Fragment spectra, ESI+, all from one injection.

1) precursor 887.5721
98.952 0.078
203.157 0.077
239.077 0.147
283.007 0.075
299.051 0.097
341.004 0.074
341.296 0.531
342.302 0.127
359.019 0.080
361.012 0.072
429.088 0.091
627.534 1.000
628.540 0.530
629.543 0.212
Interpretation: Likely the lipid PI 38:4 (C47H83O13P, [M+H]+). Confidence 0.74. It comes off at 461 s.
Assigned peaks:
627.534 = C41H71O4+
341.004 = C13H10O9P+
239.077 = C8H15O8+

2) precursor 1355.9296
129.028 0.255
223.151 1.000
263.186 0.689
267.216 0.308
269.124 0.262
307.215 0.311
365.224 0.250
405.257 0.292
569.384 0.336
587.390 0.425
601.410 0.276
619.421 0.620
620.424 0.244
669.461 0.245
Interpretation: Ion formula C74H131O21+; adduct and structure open. Much of the strong signal is not assigned to this ion. It comes off at 426 s.

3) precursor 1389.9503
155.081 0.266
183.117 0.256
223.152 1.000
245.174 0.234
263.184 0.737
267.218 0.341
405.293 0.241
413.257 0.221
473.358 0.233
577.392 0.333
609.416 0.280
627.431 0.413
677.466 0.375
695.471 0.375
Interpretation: Ion formula C78H133O20+; adduct and structure open. Much of the strong signal is not assigned to this ion. It comes off at 420 s.

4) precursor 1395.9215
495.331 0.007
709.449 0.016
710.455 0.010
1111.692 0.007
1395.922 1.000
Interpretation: Ion formula C74H132NaO22+; adduct and structure open. Another ion of the same compound would help confirm this. It comes off at 428 s.

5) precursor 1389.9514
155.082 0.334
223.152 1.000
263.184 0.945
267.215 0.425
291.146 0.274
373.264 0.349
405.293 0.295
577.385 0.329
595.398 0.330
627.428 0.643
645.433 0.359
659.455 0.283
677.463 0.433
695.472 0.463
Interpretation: Tentatively COC1CC(C)OC(CCC(C)C(O)C(C)C2OC(=O)C=CC(C)=CCC(O)CC3C=CCC(CC(OC)C(C)C(O)CC(O)C(C)C(O)C(C)C(C(C)CCC4CC(OC)CC(C)O4)OC(=O)C=CC(C)=CCC(O)CC4C=CCC(CC(OC)C(C)C(O)CC(O)C2C)O4)O3)C1 or a related isomer (C78H132O20, [M+H]+). Much of the strong signal is not assigned to this ion. It comes off at 422 s.

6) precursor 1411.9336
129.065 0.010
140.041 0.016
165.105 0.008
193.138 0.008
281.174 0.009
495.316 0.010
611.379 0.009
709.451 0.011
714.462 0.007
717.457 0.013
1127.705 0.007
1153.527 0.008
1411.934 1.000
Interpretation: Ion formula probably C78H132NaO20+. A better scan would help confirm this. It comes off at 420 s.

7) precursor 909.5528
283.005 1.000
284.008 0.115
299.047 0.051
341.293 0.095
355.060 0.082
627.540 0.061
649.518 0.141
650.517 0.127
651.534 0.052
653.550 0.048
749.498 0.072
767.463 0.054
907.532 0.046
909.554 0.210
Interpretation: Tentatively the lipid PI 38:4 (C47H83O13P, [M+Na]+). Another ion of the same compound would help confirm this. Confidence 0.64. It comes off at 458 s.

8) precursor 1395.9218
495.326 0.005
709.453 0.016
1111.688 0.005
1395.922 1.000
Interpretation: Ion formula C74H132NaO22+; adduct and structure open. Another ion of the same compound would help confirm this. It comes off at 423 s.

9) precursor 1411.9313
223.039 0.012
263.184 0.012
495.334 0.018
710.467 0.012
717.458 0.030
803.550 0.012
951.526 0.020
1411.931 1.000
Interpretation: Ion formula probably C78H132NaO20+. A better scan would help confirm this. Confidence 0.77. It comes off at 432 s.
Assigned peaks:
1411.931 = C78H132NaO20+ precursor
263.184 = C13H27O5+

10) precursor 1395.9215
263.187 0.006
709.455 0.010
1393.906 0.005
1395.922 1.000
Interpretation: Ion formula C74H132NaO22+; adduct and structure open. Another ion of the same compound would help confirm this. It comes off at 422 s.

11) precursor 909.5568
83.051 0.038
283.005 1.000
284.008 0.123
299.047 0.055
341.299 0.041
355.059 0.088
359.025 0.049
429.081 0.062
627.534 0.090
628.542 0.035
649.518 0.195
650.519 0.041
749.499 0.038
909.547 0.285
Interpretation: Tentatively the lipid PI 38:4 (C47H83O13P, [M+Na]+). Another ion of the same compound would help confirm this. Confidence 0.61. It comes off at 460 s.

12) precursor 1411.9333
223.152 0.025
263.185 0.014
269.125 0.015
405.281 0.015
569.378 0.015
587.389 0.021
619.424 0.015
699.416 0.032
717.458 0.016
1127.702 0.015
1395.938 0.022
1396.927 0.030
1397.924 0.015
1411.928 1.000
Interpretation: Ion formula probably C78H132NaO20+. A better scan would help confirm this. It comes off at 424 s.

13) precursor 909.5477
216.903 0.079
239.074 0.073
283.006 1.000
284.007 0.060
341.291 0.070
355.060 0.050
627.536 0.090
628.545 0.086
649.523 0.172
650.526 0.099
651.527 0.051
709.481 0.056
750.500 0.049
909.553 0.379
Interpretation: Tentatively the lipid PI 38:4 (C47H83O13P, [M+Na]+). Another ion of the same compound would help confirm this. Confidence 0.65. It comes off at 459 s.
Assigned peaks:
909.553 = C47H83NaO13P+ precursor
239.074 = C8H15O8+

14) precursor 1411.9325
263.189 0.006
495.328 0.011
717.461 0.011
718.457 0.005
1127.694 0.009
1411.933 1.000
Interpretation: Ion formula probably C78H132NaO20+. A better scan would help confirm this. It comes off at 421 s.

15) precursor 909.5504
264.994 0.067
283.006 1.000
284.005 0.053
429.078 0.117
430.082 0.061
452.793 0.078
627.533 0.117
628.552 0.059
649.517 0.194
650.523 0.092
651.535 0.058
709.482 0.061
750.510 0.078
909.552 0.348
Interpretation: Tentatively the lipid PI 38:4 (C47H83O13P, [M+Na]+). Confidence 0.56. It comes off at 456 s.

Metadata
Organism: Cyanobacteria
Instrument: maXis
Sample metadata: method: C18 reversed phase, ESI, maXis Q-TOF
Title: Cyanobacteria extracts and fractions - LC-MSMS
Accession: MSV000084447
